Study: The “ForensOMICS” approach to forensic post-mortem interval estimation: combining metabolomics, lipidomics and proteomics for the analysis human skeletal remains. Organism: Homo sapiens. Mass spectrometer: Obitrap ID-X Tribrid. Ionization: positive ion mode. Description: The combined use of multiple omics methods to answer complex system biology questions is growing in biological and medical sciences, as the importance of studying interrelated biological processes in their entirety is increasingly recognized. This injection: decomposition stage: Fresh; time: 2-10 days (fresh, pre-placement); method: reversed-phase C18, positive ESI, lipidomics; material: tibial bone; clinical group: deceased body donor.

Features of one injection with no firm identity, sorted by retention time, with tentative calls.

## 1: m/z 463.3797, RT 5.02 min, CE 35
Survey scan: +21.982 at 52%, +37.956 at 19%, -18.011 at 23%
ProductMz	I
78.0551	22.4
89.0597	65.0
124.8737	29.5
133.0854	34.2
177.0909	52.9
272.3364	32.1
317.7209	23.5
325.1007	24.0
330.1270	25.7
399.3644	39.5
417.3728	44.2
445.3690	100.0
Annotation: C29H51O4+; most likely C29H50O4 as [M+H]+. No structure assigned. A better scan would help confirm this.
Peaks:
  177.0909: C11H13O2+
  417.3728: C28H49O2+ (loss of CH2O2)
  445.3690: C29H49O3+ (loss of H2O)
Ranked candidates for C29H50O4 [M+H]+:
  Alpha-Tocospiro A, CC(=O)C1(O)C(C)=C(C)C(=O)C12CCC(C)(CCCC(C)CCCC(C)CCCC(C)C)O2 (0.05)
  CC(=O)C12OC(C)(CCCC(C)CCCC(C)CCCC(C)C)CCC1(O)C(=O)C(C)=C2C (0.04)
  CC1=C(C)C(=O)C2(CCC(C)(O)CCCC(C)CCCC(C)CCCC(C)C)OC2(C)C1=O (0.03)
  something else (0.88)

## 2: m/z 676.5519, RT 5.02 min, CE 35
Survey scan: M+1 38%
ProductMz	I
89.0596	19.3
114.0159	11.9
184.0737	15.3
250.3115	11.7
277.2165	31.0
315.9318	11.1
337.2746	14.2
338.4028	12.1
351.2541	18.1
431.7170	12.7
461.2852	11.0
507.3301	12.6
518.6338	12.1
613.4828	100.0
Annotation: Tentative composition C41H74NO6+.
Peaks:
  184.0737: C9H12O4+•
  277.2165: C18H29O2+
  337.2746: C21H37O3+
  351.2541: C21H35O4+
  613.4828: C39H65O5+ (loss of C2H9NO)

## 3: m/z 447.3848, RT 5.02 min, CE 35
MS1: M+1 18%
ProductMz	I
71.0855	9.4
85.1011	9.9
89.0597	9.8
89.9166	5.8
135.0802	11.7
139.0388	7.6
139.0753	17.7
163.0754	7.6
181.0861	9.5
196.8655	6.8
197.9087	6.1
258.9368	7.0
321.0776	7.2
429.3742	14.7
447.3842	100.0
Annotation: Tentative composition C29H51O3+. A better scan would help confirm this.
Peaks:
  71.0855: C5H11+
  85.1011: C6H13+
  135.0802: C9H11O+
  139.0388: C7H7O3+
  139.0753: C8H11O2+
  163.0754: C10H11O2+
  181.0861: C10H13O3+
  429.3742: C29H49O2+ (loss of H2O)
  447.3842: precursor
Ranked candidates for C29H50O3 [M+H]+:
  Tocopherylquinone, CC1=C(C)C(=O)C(CCC(C)(O)CCCC(C)CCCC(C)CCCC(C)C)=C(C)C1=O (0.26)
  CCCCCCCCCCCCCCCCC(C)(O)CCC1=C(C)C(=O)C(C)=C(C)C1=O (0.04)
  something else (0.70)

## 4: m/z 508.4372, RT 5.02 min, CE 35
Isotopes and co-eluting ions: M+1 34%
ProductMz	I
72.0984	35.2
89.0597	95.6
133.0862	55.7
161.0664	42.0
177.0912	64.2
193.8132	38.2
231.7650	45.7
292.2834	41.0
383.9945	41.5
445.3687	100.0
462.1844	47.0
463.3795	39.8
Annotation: Tentative composition C31H58NO4+. A better scan would help confirm this.
Peaks:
  177.0912: C11H13O2+
  445.3687: C29H49O3+ (loss of C2H9NO)
  463.3795: C29H51O4+ (loss of C2H7N)

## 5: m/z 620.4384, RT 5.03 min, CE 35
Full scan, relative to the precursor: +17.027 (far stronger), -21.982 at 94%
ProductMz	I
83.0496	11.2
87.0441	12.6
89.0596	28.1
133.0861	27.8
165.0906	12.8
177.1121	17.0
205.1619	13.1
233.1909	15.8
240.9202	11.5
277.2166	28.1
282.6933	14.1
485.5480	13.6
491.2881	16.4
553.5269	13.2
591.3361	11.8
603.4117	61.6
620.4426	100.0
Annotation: Neutral losses: NH3 to 603.4117. Small ions: 89.0596 C4H9O2+, 87.0441 C4H7O2+, 83.0496 C5H7O+.

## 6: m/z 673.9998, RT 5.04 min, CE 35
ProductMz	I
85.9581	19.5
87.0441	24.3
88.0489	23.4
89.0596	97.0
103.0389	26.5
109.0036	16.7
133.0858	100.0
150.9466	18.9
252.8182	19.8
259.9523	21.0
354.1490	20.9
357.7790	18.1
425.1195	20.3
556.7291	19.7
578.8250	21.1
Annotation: Small ions: 103.0389 C4H7O3+, 89.0596 C4H9O2+, 87.0441 C4H7O2+.

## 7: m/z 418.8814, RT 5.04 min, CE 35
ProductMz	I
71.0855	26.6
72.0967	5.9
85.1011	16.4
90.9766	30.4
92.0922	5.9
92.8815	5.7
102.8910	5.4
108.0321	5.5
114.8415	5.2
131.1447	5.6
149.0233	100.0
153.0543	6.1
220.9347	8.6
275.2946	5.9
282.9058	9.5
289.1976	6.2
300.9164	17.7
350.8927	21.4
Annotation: Small ions: 153.0543 C8H9O3+, 85.1011 C6H13+, 71.0855 C5H11+. The spectrum may be mixed.

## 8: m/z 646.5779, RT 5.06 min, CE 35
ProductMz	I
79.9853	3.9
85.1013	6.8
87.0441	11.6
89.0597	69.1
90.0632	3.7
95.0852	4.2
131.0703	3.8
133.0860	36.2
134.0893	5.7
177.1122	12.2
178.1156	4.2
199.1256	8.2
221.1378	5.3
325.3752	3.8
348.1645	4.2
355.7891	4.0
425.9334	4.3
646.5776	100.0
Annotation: Small ions: 131.0703 C6H11O3+, 95.0852 C7H11+, 89.0597 C4H9O2+, 87.0441 C4H7O2+, 85.1013 C6H13+. The spectrum may be mixed.

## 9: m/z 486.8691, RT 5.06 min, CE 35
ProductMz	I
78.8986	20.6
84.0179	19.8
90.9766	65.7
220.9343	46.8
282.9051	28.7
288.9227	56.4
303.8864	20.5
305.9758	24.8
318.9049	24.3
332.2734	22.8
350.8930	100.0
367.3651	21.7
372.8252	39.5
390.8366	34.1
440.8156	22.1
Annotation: Likely inorganic or metal-containing ion.

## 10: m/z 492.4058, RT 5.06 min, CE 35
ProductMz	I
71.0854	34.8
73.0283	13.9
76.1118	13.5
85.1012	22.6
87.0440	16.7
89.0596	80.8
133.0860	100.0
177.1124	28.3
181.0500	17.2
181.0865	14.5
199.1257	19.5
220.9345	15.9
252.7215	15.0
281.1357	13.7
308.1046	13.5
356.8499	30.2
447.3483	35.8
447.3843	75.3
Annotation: Tentative composition C30H54NO4+. The call may need more than this one scan. The spectrum may be mixed.
Peaks:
  71.0854: C5H11+
  73.0283: C3H5O2+
  85.1012: C6H13+
  87.0440: C4H7O2+
  181.0500: C9H9O4+
  181.0865: C10H13O3+
  447.3483: C28H47O4+ (loss of C2H7N)
  447.3843: C29H51O3+ (loss of CH3NO)

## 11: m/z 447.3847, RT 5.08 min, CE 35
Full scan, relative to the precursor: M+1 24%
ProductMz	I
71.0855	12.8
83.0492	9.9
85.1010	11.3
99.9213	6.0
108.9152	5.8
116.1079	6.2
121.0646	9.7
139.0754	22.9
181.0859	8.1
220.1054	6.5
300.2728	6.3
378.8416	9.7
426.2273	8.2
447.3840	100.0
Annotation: Tentative composition C29H51O3+.
Peaks:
  71.0855: C5H11+
  83.0492: C5H7O+
  85.1010: C6H13+
  121.0646: C8H9O+
  139.0754: C8H11O2+
  181.0859: C10H13O3+
  447.3840: precursor

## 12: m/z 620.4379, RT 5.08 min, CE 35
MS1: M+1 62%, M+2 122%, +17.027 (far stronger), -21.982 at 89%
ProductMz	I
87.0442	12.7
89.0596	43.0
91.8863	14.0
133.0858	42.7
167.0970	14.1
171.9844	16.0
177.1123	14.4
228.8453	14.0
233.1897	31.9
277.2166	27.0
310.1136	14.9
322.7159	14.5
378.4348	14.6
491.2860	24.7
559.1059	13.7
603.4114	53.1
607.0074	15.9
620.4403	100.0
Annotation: Tentative composition C32H62NO10+.
Peaks:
  87.0442: C4H7O2+
  89.0596: C4H9O2+
  177.1123: C8H17O4+
  233.1897: C16H25O+
  277.2166: C18H29O2+
  310.1136: C11H20NO9+
  491.2860: C24H43O10+
  603.4114: C32H59O10+ (loss of NH3)
  620.4403: precursor

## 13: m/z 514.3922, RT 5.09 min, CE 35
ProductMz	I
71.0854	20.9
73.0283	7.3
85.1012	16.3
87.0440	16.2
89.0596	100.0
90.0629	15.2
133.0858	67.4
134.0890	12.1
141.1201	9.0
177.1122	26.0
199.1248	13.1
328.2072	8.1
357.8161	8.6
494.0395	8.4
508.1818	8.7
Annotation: Small ions: 89.0596 C4H9O2+, 87.0440 C4H7O2+, 85.1012 C6H13+, 73.0283 C3H5O2+, 71.0854 C5H11+.

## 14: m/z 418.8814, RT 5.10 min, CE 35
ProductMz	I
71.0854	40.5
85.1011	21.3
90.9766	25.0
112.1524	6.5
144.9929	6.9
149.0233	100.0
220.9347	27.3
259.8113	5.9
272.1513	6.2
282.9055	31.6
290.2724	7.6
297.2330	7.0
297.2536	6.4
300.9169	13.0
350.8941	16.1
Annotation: Small ions: 85.1011 C6H13+, 71.0854 C5H11+. The spectrum may be mixed.

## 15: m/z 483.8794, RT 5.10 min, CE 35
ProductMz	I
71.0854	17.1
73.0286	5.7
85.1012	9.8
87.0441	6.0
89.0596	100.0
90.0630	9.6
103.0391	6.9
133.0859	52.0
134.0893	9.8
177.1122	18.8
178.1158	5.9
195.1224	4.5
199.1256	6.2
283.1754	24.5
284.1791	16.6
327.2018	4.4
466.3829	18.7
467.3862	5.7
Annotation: Small ions: 103.0391 C4H7O3+, 89.0596 C4H9O2+, 87.0441 C4H7O2+, 85.1012 C6H13+, 73.0286 C3H5O2+, 71.0854 C5H11+. The spectrum may be mixed.

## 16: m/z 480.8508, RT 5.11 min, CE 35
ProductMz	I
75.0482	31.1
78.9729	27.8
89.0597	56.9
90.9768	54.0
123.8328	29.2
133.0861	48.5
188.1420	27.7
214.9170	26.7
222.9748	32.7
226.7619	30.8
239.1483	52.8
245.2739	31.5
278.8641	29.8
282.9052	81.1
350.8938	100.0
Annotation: Likely inorganic or metal-containing ion.

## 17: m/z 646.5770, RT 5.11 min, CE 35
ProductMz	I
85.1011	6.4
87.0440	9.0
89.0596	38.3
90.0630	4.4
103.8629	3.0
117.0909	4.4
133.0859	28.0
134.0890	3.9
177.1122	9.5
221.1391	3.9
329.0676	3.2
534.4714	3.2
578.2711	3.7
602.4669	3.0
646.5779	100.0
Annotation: Small ions: 117.0909 C6H13O2+, 89.0596 C4H9O2+, 87.0440 C4H7O2+, 85.1011 C6H13+. The spectrum may be mixed.

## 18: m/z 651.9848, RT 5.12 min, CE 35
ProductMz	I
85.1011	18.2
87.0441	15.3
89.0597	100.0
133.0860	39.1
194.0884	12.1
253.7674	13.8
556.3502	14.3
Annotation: Small ions: 89.0597 C4H9O2+, 87.0441 C4H7O2+, 85.1011 C6H13+. The spectrum may be mixed.

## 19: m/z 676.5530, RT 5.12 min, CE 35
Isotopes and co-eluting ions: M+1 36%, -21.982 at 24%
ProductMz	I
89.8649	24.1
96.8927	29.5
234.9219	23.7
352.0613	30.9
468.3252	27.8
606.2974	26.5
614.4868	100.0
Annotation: Tentative composition C41H74NO6+. A better scan would help confirm this. Some main peaks are unassigned, so the spectrum may be mixed.

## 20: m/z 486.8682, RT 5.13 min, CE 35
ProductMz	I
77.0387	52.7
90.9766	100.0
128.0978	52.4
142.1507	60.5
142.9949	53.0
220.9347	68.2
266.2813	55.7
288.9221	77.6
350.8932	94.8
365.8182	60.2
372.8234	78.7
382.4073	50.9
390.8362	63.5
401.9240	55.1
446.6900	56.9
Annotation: Likely inorganic or metal-containing ion.

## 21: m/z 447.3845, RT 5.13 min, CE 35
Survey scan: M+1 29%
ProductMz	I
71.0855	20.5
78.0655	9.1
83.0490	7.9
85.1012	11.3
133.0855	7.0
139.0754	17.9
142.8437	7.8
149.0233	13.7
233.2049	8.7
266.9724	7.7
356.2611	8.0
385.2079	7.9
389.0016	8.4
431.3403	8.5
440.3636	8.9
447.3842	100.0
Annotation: Tentative composition C29H51O3+. A better scan would help confirm this.

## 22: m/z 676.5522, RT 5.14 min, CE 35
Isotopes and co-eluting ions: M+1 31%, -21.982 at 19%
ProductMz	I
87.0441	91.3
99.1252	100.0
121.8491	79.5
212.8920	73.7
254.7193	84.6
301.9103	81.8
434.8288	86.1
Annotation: Likely inorganic or metal-containing ion.

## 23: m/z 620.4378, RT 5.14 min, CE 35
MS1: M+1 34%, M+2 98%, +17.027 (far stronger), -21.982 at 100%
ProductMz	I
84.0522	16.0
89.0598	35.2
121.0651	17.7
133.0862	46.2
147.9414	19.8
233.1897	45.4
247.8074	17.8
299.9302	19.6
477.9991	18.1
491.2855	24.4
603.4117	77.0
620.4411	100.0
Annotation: Neutral losses: NH3 to 603.4117. Small ions: 121.0651 C8H9O+, 89.0598 C4H9O2+.

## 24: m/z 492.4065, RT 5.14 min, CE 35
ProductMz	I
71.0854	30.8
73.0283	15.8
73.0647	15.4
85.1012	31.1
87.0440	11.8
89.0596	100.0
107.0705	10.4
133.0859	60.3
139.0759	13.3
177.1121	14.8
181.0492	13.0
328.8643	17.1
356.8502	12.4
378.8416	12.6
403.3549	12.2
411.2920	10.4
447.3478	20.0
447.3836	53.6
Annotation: Neutral losses: CH3NO to 447.3836. Small ions: 139.0759 C8H11O2+, 107.0705 C4H11O3+, 89.0596 C4H9O2+, 87.0440 C4H7O2+, 85.1012 C6H13+, 73.0647 C4H9O+, 73.0283 C3H5O2+, 71.0854 C5H11+. The spectrum may be mixed.

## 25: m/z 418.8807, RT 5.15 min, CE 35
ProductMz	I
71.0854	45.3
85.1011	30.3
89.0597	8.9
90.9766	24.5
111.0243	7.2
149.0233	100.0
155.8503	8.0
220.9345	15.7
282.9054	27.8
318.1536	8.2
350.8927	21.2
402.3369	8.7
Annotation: Small ions: 89.0597 C4H9O2+, 85.1011 C6H13+, 71.0854 C5H11+. The spectrum may be mixed.
